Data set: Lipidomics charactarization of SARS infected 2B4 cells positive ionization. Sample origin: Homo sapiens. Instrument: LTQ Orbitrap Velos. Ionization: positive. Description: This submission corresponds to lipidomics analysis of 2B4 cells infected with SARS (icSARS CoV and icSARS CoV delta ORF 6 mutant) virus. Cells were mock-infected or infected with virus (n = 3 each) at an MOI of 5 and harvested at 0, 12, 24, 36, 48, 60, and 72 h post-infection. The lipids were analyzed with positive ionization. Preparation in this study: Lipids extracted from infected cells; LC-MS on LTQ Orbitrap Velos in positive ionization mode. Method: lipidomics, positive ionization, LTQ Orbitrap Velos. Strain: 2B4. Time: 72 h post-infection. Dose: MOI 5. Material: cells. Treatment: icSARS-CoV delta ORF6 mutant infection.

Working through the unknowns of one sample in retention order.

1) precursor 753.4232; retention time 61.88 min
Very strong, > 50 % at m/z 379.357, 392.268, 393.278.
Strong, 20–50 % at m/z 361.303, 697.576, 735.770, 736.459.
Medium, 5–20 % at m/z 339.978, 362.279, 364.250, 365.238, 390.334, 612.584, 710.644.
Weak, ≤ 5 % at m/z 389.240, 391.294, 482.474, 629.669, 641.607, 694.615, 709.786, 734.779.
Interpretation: No annotation.

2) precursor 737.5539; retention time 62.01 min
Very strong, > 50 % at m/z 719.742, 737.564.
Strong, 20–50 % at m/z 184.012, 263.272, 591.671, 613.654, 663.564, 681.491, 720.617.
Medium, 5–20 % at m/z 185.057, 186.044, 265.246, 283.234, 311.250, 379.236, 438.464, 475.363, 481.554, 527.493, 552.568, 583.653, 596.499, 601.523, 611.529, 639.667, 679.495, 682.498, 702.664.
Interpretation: Tentative composition C42H78N2O6P+. A better scan would help confirm this.
Peaks:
- 737.564: C42H78N2O6P+ (precursor)
- 681.491: C38H70N2O6P+ (C4H8 lost)
- 552.568: C36H74NO2+
- 438.464: C29H60NO+
- 283.234: C16H31N2O2+
- 263.272: C19H35+

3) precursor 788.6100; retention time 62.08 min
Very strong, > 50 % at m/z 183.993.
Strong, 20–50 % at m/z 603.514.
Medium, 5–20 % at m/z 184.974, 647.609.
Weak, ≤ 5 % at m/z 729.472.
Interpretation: C44H87NO8P+; most likely C44H86NO8P as [M+H]+. No structure assigned. A better scan would help confirm this.
Peaks:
- 647.609: C39H84O4P+

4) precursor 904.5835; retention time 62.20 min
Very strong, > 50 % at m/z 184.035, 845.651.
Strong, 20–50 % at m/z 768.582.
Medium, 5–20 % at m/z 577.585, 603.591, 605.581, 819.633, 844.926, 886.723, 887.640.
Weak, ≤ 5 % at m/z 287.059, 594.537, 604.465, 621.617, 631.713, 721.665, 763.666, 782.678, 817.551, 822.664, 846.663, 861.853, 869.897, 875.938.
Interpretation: Tentative composition C47H87NO13P+. Much of the strong signal is not assigned to this ion.

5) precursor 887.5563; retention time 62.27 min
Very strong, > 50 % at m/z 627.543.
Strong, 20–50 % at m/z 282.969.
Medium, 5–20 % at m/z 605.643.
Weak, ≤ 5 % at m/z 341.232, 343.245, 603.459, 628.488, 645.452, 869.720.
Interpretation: C45H85NaO13P+; most likely C45H85O13P as [M+Na]+. No structure assigned. A better scan would help confirm this.

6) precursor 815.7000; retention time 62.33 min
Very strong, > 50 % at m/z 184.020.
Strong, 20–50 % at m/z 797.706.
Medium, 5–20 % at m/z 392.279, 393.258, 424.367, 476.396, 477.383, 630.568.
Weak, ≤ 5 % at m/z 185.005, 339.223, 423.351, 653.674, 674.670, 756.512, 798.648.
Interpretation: The ion is C47H96N2O6P+.

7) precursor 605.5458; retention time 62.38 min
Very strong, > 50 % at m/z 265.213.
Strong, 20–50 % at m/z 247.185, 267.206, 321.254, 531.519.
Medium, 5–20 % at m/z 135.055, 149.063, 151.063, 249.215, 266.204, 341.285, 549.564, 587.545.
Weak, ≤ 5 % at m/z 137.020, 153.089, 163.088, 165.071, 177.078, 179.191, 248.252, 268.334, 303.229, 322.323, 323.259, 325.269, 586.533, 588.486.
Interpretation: C39H73O4+; most likely C39H74O5 as [M+H-H2O]+. No structure assigned. Likely class: Glycerolipids. A better scan would help confirm this.
Peaks:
- 549.564: C37H73O2+ (C2O2 lost)
- 321.254: C24H33+
- 265.213: C17H29O2+

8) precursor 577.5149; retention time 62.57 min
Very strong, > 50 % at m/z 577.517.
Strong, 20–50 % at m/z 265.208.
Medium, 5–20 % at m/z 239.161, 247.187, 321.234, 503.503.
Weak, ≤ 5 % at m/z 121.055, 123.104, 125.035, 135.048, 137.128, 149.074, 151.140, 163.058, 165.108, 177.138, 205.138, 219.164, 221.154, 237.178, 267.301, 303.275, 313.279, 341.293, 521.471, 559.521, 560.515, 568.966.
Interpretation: The ion is C37H69O4+. A better scan would help confirm this.

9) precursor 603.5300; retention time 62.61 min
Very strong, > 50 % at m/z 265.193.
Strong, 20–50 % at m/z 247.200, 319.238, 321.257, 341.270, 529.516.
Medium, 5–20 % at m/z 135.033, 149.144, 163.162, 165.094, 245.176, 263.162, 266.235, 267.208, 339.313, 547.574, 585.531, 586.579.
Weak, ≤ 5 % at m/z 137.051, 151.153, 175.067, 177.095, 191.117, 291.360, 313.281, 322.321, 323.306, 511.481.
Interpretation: Tentative composition C39H71O4+. A better scan would help confirm this.
Peaks:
- 341.270: C20H37O4+
- 321.257: C24H33+
- 319.238: C24H31+
- 267.208: C20H27+
- 265.193: C20H25+
- 263.162: C16H23O3+
- 245.176: C13H25O4+

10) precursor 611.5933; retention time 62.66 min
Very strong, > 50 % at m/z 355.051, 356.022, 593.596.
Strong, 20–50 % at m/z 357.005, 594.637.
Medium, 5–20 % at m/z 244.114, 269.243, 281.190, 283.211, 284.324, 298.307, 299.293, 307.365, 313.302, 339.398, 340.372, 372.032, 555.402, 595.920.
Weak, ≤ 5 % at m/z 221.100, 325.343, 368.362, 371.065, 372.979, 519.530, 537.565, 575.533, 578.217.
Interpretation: Tentative composition C39H79O4+. A better scan would help confirm this. Much of the strong signal is not assigned to this ion.

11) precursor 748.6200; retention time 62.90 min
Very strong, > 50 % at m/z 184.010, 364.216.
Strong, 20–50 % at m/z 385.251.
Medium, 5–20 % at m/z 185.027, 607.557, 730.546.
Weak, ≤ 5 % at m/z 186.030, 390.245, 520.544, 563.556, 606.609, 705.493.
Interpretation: Formula candidates: C42H87NO7P+ 0.37.

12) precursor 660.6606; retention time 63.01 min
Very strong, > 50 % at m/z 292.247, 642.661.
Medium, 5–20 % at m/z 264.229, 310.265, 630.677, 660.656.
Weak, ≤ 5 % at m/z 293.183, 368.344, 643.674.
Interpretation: Tentative composition C44H86NO2+. Much of the strong signal is not assigned to this ion.

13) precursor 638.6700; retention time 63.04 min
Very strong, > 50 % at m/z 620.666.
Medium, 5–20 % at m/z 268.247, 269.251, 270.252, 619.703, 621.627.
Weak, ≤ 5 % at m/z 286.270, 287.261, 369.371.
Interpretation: Likely inorganic or metal-containing ion. A better scan would help confirm this.

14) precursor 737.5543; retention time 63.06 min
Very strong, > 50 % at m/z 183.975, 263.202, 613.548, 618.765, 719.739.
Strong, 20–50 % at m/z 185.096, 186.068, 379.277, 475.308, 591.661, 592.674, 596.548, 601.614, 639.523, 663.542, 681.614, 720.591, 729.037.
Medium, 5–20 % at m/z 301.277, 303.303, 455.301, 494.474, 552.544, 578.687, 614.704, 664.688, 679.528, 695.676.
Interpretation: Tentative composition C42H78N2O6P+. A better scan would help confirm this.

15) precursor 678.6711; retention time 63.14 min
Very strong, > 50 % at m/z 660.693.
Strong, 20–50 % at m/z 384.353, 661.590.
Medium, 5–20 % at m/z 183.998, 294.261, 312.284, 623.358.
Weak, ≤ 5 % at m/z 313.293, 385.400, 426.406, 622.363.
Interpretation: Tentative composition C44H88NO3+. A better scan would help confirm this.

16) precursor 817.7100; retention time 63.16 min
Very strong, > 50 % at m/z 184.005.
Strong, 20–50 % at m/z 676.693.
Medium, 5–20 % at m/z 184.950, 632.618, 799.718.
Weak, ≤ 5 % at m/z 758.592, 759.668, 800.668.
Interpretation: The ion is C47H98N2O6P+. Much of the strong signal is not assigned to this ion.

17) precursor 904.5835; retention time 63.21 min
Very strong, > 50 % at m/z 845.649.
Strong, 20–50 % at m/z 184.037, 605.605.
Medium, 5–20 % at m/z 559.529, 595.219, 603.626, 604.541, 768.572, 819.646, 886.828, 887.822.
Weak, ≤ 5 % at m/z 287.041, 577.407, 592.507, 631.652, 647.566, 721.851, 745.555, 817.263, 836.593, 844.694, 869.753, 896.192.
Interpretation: Tentative composition C47H87NO13P+. Much of the strong signal is not assigned to this ion.

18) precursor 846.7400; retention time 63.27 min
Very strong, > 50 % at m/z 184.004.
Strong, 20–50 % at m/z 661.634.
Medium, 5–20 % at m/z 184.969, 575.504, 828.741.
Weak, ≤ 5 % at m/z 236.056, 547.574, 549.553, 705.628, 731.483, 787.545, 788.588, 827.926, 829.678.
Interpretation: Tentative composition C53H100NO6+. A better scan would help confirm this.

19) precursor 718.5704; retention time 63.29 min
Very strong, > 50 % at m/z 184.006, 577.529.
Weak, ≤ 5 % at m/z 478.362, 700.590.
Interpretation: Tentative composition C40H81NO7P+. A better scan would help confirm this.
